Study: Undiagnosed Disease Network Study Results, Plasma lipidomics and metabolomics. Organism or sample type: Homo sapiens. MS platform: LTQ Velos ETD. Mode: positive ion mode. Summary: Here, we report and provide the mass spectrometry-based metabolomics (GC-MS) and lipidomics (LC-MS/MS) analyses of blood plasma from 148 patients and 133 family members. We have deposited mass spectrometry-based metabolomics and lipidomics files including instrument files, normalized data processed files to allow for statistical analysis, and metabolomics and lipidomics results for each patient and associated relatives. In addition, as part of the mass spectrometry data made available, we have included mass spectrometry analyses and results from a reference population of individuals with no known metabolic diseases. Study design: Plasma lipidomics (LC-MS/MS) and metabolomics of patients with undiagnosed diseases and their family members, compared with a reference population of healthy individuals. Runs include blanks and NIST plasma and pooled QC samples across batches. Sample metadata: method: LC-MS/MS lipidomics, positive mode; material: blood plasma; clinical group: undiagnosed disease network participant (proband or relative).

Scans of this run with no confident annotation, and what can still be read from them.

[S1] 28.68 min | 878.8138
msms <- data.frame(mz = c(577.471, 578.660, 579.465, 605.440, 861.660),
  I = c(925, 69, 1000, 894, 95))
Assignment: Tentative composition C55H108NO6+. Much of the strong signal is not assigned to this ion.

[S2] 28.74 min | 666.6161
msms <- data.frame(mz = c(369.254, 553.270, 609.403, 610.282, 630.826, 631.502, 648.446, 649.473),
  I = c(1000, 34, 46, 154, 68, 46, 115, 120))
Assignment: Ion formula C45H80NO2+; adduct and structure open. This scan alone may not settle the call. Much of the strong signal is not assigned to this ion.

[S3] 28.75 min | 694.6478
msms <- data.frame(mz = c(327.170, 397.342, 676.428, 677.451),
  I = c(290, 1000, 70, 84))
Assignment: Tentative composition C47H84NO2+. This scan alone may not settle the call. Much of the strong signal is not assigned to this ion.
